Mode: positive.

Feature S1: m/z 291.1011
peaks = {55.019: (143, "C3H3O+"), 56.050: 34, 58.066: (128, "C3H8N+"), 58.996: 24, 70.066: 22, 72.082: 21, 73.011: (445, "C3H5S+"), 76.022: 25, 84.045: (707, "C4H6NO+"), 84.081: 16, 86.991: 26, 99.027: (124, "C5H7S+"), 102.055: 18, 116.053: (106, "C5H10NS+"), 130.050: (145, "C5H8NO3+"), 145.032: (1000, "C6H9O2S+"), 162.059: (525, "C6H12NO2S+"), 170.081: (40, "C8H12NO3+"), 182.064: 26, 228.069: 22, 274.075: 39, 291.101: (57, "C11H19N2O5S+ (precursor)")}
Annotation: Tentatively CC=CSCC(NC(=O)CCC(N)C(=O)O)C(=O)O (C11H18N2O5S, [M+H]+). Class: Carboxylic acids and derivatives. Collision energy 27.5.
Possible structures for C11H18N2O5S [M+H]+ (probability): 66% CC=CSCC(NC(=O)CCC(N)C(=O)O)C(=O)O | 34% not listed

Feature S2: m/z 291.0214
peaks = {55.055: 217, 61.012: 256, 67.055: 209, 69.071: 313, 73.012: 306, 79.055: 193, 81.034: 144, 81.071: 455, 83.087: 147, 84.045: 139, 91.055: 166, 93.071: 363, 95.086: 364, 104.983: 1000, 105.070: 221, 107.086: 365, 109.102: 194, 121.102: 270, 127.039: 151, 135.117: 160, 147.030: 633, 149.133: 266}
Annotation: Low-mass fragments fit 127.039 C6H7O3+. No formula scored well. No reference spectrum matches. Collision energy 27.5.

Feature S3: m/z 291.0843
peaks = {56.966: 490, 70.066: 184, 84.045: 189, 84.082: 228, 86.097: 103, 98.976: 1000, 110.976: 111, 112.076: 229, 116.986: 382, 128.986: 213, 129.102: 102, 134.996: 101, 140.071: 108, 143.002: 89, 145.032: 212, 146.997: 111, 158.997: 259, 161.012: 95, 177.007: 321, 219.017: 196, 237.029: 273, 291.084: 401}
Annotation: Reads as calcium adduct ion (CaC7H20N2O6Na+). Collision energy 27.5.

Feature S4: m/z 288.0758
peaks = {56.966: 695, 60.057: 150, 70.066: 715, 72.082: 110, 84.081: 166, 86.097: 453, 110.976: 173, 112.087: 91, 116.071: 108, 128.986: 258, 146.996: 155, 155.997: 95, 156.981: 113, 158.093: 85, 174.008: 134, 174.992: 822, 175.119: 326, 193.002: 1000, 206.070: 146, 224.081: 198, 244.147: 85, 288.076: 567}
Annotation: Low-mass fragments fit 158.093 C6H12N3O2+, 116.071 C5H10NO2+, 112.087 C5H10N3+. No formula scored well. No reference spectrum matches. Collision energy 27.5.

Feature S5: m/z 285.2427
peaks = {55.055: (91, "C4H7+"), 57.034: (287, "C3H5O+"), 57.071: (742, "C4H9+"), 67.055: (183, "C5H7+"), 69.071: (226, "C5H9+"), 70.941: 46, 71.086: (437, "C5H11+"), 73.011: 49, 81.071: (204, "C6H9+"), 83.086: (85, "C6H11+"), 85.102: (272, "C6H13+"), 95.086: (314, "C7H11+"), 97.102: (61, "C7H13+"), 101.042: 73, 109.102: (166, "C8H13+"), 112.034: 75, 113.042: 133, 123.117: (57, "C9H15+"), 137.133: (53, "C10H17+"), 211.207: (87, "C14H27O+ (C3H6O2 lost)"), 229.218: 81, 285.243: (1000, "C17H33O3+ (precursor)")}
Annotation: Tentatively the lipid MG 14:0 (C17H34O4, [M+H-H2O]+). Collision energy 27.5.

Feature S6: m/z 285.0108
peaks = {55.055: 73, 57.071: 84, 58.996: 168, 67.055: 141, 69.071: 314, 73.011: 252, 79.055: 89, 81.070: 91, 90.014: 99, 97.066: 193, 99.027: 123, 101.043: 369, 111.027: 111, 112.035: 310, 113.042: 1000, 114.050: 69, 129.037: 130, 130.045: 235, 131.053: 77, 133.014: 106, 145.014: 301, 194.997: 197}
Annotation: Low-mass fragments fit 81.070 C6H9+, 79.055 C6H7+. No formula scored well. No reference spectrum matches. Collision energy 27.5.

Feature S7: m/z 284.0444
peaks = {58.066: (573, "C3H8N+"), 58.996: (167, "C2H3S+"), 61.011: (159, "C2H5S+"), 70.066: (287, "C4H8N+"), 72.082: (130, "C4H10N+"), 73.011: (327, "C3H5S+"), 73.029: (100, "C3H5O2+"), 74.007: (95, "C2H4NS+"), 84.045: (111, "C4H6NO+"), 84.081: (205, "C5H10N+"), 86.097: (664, "C5H12N+"), 86.991: (100, "C3H3OS+"), 88.040: (99, "C3H6NO2+"), 99.027: (173, "C5H7S+"), 104.983: (545, "C3H5S2+"), 116.053: (231, "C5H10NS+"), 120.012: (122, "C3H6NO2S+"), 143.118: 91, 145.032: (496, "C6H9O2S+"), 162.059: (1000, "C6H12NO2S+"), 193.994: (96, "C5H8NO3S2+ (C4H10S lost)"), 194.031: (354, "C6H12NO2S2+ (C3H6OS lost)")}
Annotation: Best ion formula, uncertain: C9H18NO3S3+. This spectrum alone may not be enough to confirm it. Collision energy 27.5.

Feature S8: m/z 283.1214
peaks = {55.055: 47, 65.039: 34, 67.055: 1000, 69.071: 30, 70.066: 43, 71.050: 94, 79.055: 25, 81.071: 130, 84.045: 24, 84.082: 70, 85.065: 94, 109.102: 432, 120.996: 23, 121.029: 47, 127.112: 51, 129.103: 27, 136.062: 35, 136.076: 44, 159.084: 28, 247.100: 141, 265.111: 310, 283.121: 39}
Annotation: Neutral losses: H2O to 265.111, 2 H2O to 247.100. Low-mass fragments fit 127.112 C8H15O+, 109.102 C8H13+. No formula scored well. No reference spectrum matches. Collision energy 27.5.

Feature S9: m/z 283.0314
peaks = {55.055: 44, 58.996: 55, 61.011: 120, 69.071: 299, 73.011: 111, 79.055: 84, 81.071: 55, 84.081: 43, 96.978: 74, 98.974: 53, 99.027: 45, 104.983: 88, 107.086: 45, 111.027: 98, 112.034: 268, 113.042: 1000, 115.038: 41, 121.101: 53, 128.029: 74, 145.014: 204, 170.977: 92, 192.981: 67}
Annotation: Low-mass fragments fit 79.055 C6H7+. Ranked ion formulas (unconfirmed): C9H15O6S2+ (64% of fragment height). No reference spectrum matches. Collision energy 27.5.

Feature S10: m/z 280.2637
peaks = {55.055: (141, "C4H7+"), 56.050: (66, "C3H6N+"), 57.071: (63, "C4H9+"), 67.055: (213, "C5H7+"), 69.071: (133, "C5H9+"), 79.055: (131, "C6H7+"), 81.071: (181, "C6H9+"), 82.066: (75, "C5H8N+"), 83.086: (74, "C6H11+"), 91.055: (79, "C7H7+"), 93.071: (76, "C7H9+"), 94.066: (43, "C6H8N+"), 95.086: (125, "C7H11+"), 97.102: (41, "C7H13+"), 107.086: (39, "C8H11+"), 109.102: (44, "C8H13+"), 121.102: (36, "C9H13+"), 149.023: 42, 150.027: 39, 250.253: (68, "C17H32N+ (CH2O lost)"), 262.253: (40, "C18H32N+ (H2O lost)"), 280.264: (1000, "C18H34NO+ (precursor)")}
Annotation: Tentatively the lipid SPB 18:2;O2 (C18H35NO2, [M+H-H2O]+). Collision energy 27.5.

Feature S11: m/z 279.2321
peaks = {55.055: (115, "C4H7+"), 57.071: (361, "C4H9+"), 67.055: (592, "C5H7+"), 69.071: (134, "C5H9+"), 71.086: (223, "C5H11+"), 79.055: (188, "C6H7+"), 81.071: (671, "C6H9+"), 83.086: (85, "C6H11+"), 85.102: (178, "C6H13+"), 91.055: (122, "C7H7+"), 93.071: (147, "C7H9+"), 95.086: (518, "C7H11+"), 99.081: (123, "C6H11O+"), 105.071: (89, "C8H9+"), 107.086: (89, "C8H11+"), 109.102: (189, "C8H13+"), 113.097: (145, "C7H13O+"), 121.102: (84, "C9H13+"), 133.102: (100, "C10H13+"), 147.117: (88, "C11H15+"), 149.024: 1000, 279.232: (758, "C18H31O2+ (precursor)")}
Annotation: The ion is C18H31O2+. Class: Fatty Acyls. Collision energy 27.5.

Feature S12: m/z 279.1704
peaks = {57.071: 26, 69.071: 10, 86.097: (1000, "C5H12N+"), 103.055: 25, 120.081: (399, "C8H10N+"), 149.023: (167, "C8H5O3+"), 166.086: (84, "C9H12NO2+"), 219.081: 15, 233.165: 10, 247.076: 11, 279.171: (47, "C15H23N2O3+ (precursor)")}
Annotation: [M+H]+ of C15H22N2O3; a weak lead is H-Leu-Phe-OH, CC(C)CC(N)C(=O)NC(Cc1ccccc1)C(=O)O or something close to it. Class: Carboxylic acids and derivatives. Collision energy 27.5.
Possible structures for C15H22N2O3 [M+H]+ (probability): 52% H-Leu-Phe-OH, CC(C)CC(N)C(=O)NC(Cc1ccccc1)C(=O)O | 6% H-Ile-Phe, CCC(C)C(N)C(=O)NC(Cc1ccccc1)C(=O)O | 42% not listed

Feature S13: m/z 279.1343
peaks = {57.071: (55, "C4H9+"), 70.066: (483, "C4H8N+"), 74.007: 269, 84.045: (52, "C4H6NO+"), 84.081: 26, 91.055: (290, "C7H7+"), 98.976: 140, 110.976: 39, 114.055: (49, "C5H8NO2+"), 116.071: (985, "C5H10NO2+"), 116.986: 64, 119.050: (184, "C8H7O+"), 122.010: 188, 128.986: 29, 136.076: (1000, "C8H10NO+"), 147.044: 38, 149.024: (389, "C8H5O3+"), 158.997: 47, 177.007: 68, 189.007: 44, 262.107: 35, 279.134: (152, "C14H19N2O4+ (precursor)")}
Annotation: [M+H]+ of C14H18N2O4; probably tyrosyl-proline, NC(Cc1ccc(O)cc1)C(=O)N1CCCC1C(=O)O or a near isomer. Class: Carboxylic acids and derivatives. Collision energy 27.5.
Possible structures for C14H18N2O4 [M+H]+ (probability): 75% tyrosyl-proline, NC(Cc1ccc(O)cc1)C(=O)N1CCCC1C(=O)O | 25% not listed

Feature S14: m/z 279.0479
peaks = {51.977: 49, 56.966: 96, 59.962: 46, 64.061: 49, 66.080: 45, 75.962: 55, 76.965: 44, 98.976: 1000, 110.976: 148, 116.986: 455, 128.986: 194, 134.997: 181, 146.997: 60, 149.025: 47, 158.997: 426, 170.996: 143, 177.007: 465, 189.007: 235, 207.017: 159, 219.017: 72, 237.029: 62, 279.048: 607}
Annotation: Reads as calcium adduct ion (CaC5H16N2O7Na+). Collision energy 27.5.

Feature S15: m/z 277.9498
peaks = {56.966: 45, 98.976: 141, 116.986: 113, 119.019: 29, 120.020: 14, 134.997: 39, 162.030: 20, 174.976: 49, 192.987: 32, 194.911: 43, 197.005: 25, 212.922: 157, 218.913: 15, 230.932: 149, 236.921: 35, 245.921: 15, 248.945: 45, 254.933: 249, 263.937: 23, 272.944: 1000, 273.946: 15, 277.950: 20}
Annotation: Reads as inorganic or metal-containing ion. Collision energy 27.5.

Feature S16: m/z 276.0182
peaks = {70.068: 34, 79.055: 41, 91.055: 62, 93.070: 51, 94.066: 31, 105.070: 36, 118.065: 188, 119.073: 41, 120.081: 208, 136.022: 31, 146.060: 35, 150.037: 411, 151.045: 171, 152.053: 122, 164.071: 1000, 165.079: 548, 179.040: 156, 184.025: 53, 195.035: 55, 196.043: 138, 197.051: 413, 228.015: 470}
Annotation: Neutral losses: CH4S to 228.015. Low-mass fragments fit 120.081 C8H10N+, 118.065 C8H8N+, 93.070 C7H9+. No formula scored well. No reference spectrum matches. Collision energy 27.5.

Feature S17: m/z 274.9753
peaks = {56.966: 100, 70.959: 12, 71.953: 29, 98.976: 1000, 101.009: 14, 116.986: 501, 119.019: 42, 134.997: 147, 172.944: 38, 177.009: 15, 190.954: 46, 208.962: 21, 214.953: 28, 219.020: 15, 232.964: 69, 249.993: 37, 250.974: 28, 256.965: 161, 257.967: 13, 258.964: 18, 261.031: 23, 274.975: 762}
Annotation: Reads as inorganic or metal-containing ion. Collision energy 27.5.

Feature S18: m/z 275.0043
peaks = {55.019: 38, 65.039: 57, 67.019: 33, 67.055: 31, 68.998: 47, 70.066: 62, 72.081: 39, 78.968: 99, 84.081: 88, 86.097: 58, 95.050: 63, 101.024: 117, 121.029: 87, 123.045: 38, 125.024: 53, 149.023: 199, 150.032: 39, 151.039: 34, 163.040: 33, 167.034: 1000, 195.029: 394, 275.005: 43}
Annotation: Ranked ion formulas (unconfirmed): C10H11O5S2+ (65% of fragment height); C9H7O10+ (62% of fragment height). Top candidate: [M+H]+ of C10H10O5S2. Under C10H11O5S2+: assigned ions: 195.029 C9H7O5+, 167.034 C8H7O4+, 149.023 C8H5O3+, 125.024 C6H5O3+, 121.029 C7H5O2+, 101.024 C4H5O3+, 95.050 C6H7O+, 78.968 CH3S2+, 68.998 C3HO2+, 65.039 C5H5+. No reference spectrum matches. Collision energy 27.5.

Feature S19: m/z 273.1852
peaks = {91.055: (141, "C7H7+"), 93.071: (106, "C7H9+"), 105.070: (180, "C8H9+"), 107.086: (110, "C8H11+"), 109.065: (105, "C7H9O+"), 119.050: (187, "C8H7O+"), 119.086: (174, "C9H11+"), 131.086: (97, "C10H11+"), 133.101: (89, "C10H13+"), 145.101: (146, "C11H13+"), 147.044: (461, "C9H7O2+"), 147.117: (106, "C11H15+"), 153.018: 1000, 157.102: (145, "C12H13+"), 161.133: (207, "C12H17+"), 169.102: (90, "C13H13+"), 171.117: (177, "C13H15+"), 189.128: (91, "C13H17O+ (C5H8O lost)"), 197.133: (201, "C15H17+ (C3H8O2 lost)"), 213.164: (132, "C16H21+ (C2H4O2 lost)"), 255.175: (225, "C18H23O+ (H2O lost)"), 273.185: (496, "C18H25O2+ (precursor)")}
Annotation: The ion is C18H25O2+. Collision energy 27.5.

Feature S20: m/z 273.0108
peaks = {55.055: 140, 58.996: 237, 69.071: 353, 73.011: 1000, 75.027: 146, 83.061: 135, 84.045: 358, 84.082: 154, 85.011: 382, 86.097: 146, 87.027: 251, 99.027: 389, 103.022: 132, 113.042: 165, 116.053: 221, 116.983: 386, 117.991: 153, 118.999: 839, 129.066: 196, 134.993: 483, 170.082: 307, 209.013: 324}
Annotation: No formula scored well. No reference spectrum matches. Collision energy 27.5.

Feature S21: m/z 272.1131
peaks = {69.034: (92, "C4H5O+"), 70.066: (390, "C4H8N+"), 72.082: (112, "C4H10N+"), 84.045: (144, "C4H6NO+"), 84.081: (112, "C5H10N+"), 85.029: (260, "C4H5O2+"), 86.097: (1000, "C5H12N+"), 92.050: (66, "C6H6N+"), 97.029: (92, "C5H5O2+"), 98.976: 77, 106.065: (98, "C7H8N+"), 110.060: (980, "C6H8NO+"), 116.071: (90, "C5H10NO2+"), 122.060: (98, "C7H8NO+"), 129.102: 83, 130.050: (256, "C5H8NO3+"), 134.060: (239, "C8H8NO+"), 143.118: 102, 152.071: (103, "C8H10NO2+"), 187.071: 176, 191.039: 78, 215.139: 287}
Annotation: C12H18NO6+; most likely C12H17NO6 as [M+H]+. No structure assigned. Collision energy 27.5.
Possible structures for C12H17NO6 [M+H]+ (probability): 30% P-aminophenyl-alpha-galactopyranoside, Nc1ccc(OC2OC(CO)C(O)C(O)C2O)cc1 | 7% 2-(2-aminophenoxy)-6-(hydroxymethyl)oxane-3,4,5-triol, Nc1ccccc1OC1OC(CO)C(O)C(O)C1O | 6% Deidaclin, N#CC1(OC2OC(CO)C(O)C(O)C2O)C=CCC1 | 4% 2-(2-hydroxyanilino)-6-(hydroxymethyl)oxane-3,4,5-triol, OCC1OC(Nc2ccccc2O)C(O)C(O)C1O | 53% not listed

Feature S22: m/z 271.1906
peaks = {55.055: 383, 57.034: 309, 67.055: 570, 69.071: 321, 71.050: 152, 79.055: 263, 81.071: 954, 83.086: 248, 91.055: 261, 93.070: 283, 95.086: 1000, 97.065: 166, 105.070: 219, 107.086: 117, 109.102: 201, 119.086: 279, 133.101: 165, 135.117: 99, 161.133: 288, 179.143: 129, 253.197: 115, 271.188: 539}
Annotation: Low-mass fragments fit 135.117 C10H15+, 109.102 C8H13+, 107.086 C8H11+, 95.086 C7H11+, 93.070 C7H9+. No formula scored well. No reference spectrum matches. Collision energy 27.5.

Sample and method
Species named by the depositors: Allium macrostemon
Mass spectrometer: Q Exactive
Study: Reference metabolome of Allium macrostemon, several tissues, redundant spectra removed
